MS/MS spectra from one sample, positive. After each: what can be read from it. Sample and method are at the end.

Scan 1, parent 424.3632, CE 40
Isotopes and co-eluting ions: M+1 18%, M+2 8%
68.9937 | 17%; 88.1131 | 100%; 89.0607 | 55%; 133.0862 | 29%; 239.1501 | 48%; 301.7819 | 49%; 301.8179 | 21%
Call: Ion formula probably C22H50NO6+. Likely class: Organooxygen compounds. Estimated probability 0.87. Retention 2.2 min.
Peak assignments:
239.1501: C10H23O6+

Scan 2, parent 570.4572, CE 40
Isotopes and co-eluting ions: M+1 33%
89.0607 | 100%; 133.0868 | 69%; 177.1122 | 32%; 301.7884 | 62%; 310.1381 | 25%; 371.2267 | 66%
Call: C29H64NO9+; most likely C29H60O9 as [M+NH4]+. No structure assigned. Retention 2.2 min.

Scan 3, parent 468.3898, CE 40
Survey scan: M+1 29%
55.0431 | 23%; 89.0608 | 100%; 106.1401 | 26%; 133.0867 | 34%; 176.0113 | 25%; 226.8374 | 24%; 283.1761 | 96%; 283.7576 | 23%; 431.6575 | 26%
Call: Ion formula probably C24H54NO7+. Estimated probability 0.63. Retention 2.2 min.
Peak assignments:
283.1761: C12H27O7+
Structure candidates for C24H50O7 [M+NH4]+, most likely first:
Hexaethylene glycol monododecyl ether, CCCCCCCCCCCCOCCOCCOCCOCCOCCOCCO (39%)
not listed (61%)

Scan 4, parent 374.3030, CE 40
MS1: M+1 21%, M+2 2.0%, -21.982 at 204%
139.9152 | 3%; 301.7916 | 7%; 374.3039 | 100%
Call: The ion is C22H41NNaO2+. This ion alone may not settle the call. Retention 2.2 min.

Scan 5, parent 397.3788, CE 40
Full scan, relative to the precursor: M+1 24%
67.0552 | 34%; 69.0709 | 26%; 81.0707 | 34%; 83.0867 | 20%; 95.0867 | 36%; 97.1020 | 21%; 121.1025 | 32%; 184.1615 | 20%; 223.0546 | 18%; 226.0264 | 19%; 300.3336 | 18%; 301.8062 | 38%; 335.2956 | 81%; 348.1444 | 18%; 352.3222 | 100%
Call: Ion formula probably C24H49N2O2+. Estimated probability 0.66. Retention 2.2 min.
Peak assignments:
352.3222: C22H42NO2+
121.1025: C9H13+
97.1020: C7H13+
95.0867: C7H11+
83.0867: C6H11+
81.0707: C6H9+
69.0709: C5H9+
67.0552: C5H7+

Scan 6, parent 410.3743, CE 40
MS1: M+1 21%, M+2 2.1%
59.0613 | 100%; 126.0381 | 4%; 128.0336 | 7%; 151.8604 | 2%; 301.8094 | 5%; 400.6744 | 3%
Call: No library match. Formula candidates: C24H48N3O2+ 0.11. By mass alone: 59.0613 C2H7N2+. Retention 2.2 min.

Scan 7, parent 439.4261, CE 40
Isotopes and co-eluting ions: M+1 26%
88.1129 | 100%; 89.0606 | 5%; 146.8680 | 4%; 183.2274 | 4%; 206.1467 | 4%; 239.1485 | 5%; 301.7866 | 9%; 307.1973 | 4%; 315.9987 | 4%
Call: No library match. Formula candidates: C27H55N2O2+ 0.61. Top candidate: [M+H]+ of C27H54N2O2. By mass alone: 89.0606 C4H9O2+, 88.1129 C5H14N+. Retention 2.2 min.

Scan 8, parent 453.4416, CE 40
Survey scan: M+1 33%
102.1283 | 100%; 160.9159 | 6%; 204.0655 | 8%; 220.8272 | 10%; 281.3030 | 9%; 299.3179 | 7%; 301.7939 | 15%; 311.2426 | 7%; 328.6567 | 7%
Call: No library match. Formula candidates: C28H57N2O2+ 0.14. By mass alone: 102.1283 C6H16N+. Retention 2.2 min.

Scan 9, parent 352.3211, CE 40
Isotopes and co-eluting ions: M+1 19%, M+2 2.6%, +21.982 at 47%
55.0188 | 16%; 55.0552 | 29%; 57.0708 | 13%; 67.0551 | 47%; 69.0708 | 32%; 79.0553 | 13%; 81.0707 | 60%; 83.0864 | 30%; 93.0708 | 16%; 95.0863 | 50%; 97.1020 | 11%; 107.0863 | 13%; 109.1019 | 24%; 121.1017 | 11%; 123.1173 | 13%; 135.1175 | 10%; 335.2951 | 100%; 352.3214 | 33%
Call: The ion is C22H42NO2+. Estimated probability 0.99. Retention 2.2 min.
Peak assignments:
352.3214: C22H42NO2+ precursor
135.1175: C10H15+
123.1173: C9H15+
121.1017: C9H13+
109.1019: C8H13+
107.0863: C8H11+
97.1020: C7H13+
95.0863: C7H11+
93.0708: C7H9+
83.0864: C6H11+
81.0707: C6H9+
79.0553: C6H7+
69.0708: C5H9+
67.0551: C5H7+
57.0708: C4H9+
55.0552: C4H7+
55.0188: C3H3O+

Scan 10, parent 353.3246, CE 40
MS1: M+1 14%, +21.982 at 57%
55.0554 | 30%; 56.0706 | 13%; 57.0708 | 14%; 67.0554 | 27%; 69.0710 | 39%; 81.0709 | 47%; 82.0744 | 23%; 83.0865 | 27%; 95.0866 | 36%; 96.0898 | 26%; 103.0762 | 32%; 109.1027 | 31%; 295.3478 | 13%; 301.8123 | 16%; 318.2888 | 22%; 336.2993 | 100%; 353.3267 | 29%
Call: The ion is C22H42NO2+. What was isolated is the M+1 isotope of that ion. Estimated probability 0.97. Retention 2.2 min.

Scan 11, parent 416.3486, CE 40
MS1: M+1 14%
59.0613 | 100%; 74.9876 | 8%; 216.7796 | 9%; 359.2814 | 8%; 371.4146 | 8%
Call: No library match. Formula candidates: C22H46N3O4+ 0.51. Top candidate: [M+H]+ of C22H45N3O4. By mass alone: 59.0613 C2H7N2+. Retention 2.2 min.

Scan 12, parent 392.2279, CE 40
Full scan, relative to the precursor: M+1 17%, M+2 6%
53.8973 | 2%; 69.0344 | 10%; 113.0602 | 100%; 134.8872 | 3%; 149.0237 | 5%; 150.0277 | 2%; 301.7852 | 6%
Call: [M+NH4]+ of C18H30O8; a weak lead is C=C(C)C(=O)OCCOCCOCCOCCOCCOC(=O)C(=C)C or something close to it. Estimated probability 0.52. Retention 2.2 min.
Peak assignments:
149.0237: C8H5O3+
113.0602: C6H9O2+
69.0344: C4H5O+
Structure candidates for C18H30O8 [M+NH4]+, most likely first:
C=C(C)C(=O)OCCOCCOCCOCCOCCOC(=O)C(=C)C (37%)
not listed (63%)

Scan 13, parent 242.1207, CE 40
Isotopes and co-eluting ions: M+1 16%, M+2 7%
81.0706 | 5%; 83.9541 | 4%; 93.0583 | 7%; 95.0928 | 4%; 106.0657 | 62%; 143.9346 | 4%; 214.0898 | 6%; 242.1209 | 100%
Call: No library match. Formula candidates: C12H20NO2S+ 0.31. By mass alone: 106.0657 C7H8N+, 81.0706 C6H9+. Retention 2.2 min.

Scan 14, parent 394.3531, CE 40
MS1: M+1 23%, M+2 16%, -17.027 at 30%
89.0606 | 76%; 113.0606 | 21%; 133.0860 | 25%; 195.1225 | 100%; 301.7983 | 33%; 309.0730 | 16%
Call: Ion formula probably C21H48NO5+. This scan alone may not settle the call. Retention 2.2 min.

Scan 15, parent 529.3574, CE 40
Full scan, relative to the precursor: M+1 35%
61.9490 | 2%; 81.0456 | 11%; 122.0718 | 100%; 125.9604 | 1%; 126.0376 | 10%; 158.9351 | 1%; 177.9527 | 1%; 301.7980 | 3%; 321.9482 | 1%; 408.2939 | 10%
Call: C30H49N4O2S+; most likely C30H49N4O2S as [M]+. No structure assigned. Likely class: Diazines. Estimated probability 0.85. Retention 2.3 min.
Peak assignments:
126.0376: C6H8NS+
122.0718: C6H8N3+
81.0456: C4H5N2+
Structure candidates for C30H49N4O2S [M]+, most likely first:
CCCCCCCCC=CCCCCCCCC(=O)OCCc1sc[n+](Cc2cnc(C)nc2N)c1C (in silico) (14%)
not listed (86%)

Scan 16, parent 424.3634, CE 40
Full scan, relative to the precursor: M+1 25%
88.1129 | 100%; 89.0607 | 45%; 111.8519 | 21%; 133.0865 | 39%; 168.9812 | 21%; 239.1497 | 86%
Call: Ion formula probably C22H50NO6+. Likely class: Organooxygen compounds. This scan alone may not settle the call. Estimated probability 0.87. Retention 2.3 min.
Peak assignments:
239.1497: C10H23O6+

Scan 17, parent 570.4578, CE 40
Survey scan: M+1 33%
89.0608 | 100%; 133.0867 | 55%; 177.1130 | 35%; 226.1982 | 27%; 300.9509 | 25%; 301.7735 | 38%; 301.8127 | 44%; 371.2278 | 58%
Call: The ion is C29H64NO9+. This scan alone may not settle the call. Retention 2.3 min.

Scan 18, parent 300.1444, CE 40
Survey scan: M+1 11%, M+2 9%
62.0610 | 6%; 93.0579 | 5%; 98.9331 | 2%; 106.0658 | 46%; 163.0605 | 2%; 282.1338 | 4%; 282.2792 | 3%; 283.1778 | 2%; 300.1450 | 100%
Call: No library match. Formula candidates: C14H22NO6+ 0.82. Top candidate: [M+H]+ of C14H21NO6. Under C14H22NO6+: fragments: 163.0605 C6H11O5+, 106.0658 C7H8N+, 62.0610 C2H8NO+. Retention 2.3 min.

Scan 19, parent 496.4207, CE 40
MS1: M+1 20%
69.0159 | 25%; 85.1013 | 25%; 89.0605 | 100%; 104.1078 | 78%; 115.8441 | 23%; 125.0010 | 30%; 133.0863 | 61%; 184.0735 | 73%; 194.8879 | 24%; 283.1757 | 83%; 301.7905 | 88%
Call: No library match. No confident formula. By mass alone: 133.0863 C6H13O3+, 104.1078 C5H14NO+, 89.0605 C4H9O2+, 85.1013 C6H13+. Retention 2.3 min.

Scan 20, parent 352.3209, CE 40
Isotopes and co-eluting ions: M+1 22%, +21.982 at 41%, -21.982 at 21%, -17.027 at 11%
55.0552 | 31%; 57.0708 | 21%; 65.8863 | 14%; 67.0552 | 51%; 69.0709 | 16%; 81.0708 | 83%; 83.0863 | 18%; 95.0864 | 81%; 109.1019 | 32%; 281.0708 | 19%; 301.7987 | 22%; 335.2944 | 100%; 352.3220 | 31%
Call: The ion is C22H42NO2+. Likely class: Fatty Acyls. Estimated probability 1.00. Retention 2.3 min.
Peak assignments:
352.3220: C22H42NO2+ precursor
109.1019: C8H13+
95.0864: C7H11+
83.0863: C6H11+
81.0708: C6H9+
69.0709: C5H9+
67.0552: C5H7+
57.0708: C4H9+
55.0552: C4H7+

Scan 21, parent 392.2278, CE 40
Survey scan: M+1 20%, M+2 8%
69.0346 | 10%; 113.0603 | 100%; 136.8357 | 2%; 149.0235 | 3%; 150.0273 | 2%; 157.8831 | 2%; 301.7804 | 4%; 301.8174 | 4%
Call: [M+NH4]+ of C18H30O8; a weak lead is C=C(C)C(=O)OCCOCCOCCOCCOCCOC(=O)C(=C)C or something close to it. Estimated probability 0.52. Retention 2.3 min.
Peak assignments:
113.0603: C6H9O2+
69.0346: C4H5O+
Structure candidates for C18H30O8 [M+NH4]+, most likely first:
C=C(C)C(=O)OCCOCCOCCOCCOCCOC(=O)C(=C)C (37%)
not listed (63%)

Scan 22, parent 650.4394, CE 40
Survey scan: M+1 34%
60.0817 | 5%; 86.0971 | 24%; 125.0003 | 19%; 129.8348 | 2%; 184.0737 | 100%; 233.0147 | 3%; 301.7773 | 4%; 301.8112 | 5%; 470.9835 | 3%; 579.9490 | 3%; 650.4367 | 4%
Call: A weak lead: PC 25:1;O, C33H65NO9P, [M]+. Estimated probability 0.70. Retention 2.3 min.
Peak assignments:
650.4367: C33H65NO9P+ precursor
184.0737: C5H15NO4P+
125.0003: C2H6O4P+
86.0971: C5H12N+
60.0817: C3H10N+

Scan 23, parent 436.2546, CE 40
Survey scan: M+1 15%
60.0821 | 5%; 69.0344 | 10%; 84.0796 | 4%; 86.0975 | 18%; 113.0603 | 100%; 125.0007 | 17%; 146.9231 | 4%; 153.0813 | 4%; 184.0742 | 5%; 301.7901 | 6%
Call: [M+NH4]+ of C20H34O9; best candidate, uncertain: C=C(C)C(=O)OCCOCCOCCOCCOCCOCCOC(=O)C(=C)C. Likely class: Carboxylic acids and derivatives. This scan alone may not settle the call. Estimated probability 0.56. Retention 2.3 min.
Peak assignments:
113.0603: C6H9O2+
69.0344: C4H5O+
Structure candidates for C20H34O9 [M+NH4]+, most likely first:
C=C(C)C(=O)OCCOCCOCCOCCOCCOCCOC(=O)C(=C)C (56%)
not listed (44%)

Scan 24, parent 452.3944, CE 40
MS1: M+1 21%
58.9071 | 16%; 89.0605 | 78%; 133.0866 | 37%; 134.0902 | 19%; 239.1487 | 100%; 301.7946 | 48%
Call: Ion formula probably C24H54NO6+. This scan alone may not settle the call. Retention 2.3 min.

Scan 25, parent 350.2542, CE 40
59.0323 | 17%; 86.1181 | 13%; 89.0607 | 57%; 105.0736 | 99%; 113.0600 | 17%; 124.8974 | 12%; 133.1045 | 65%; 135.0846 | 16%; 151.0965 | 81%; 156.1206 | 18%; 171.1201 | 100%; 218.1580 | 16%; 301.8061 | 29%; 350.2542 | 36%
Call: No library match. No confident formula. By mass alone: 113.0600 C6H9O2+, 89.0607 C4H9O2+. The spectrum may be mixed. Retention 2.3 min.

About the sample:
Organism or sample type: Homo sapiens; Rickettsia parkeri
Instrument: Thermo Q Exactive HF hybrid Orbitrap
This injection: treatment: Rickettsia parkeri infection; material: A549 cells; time: 4 days; strain: A549
Title: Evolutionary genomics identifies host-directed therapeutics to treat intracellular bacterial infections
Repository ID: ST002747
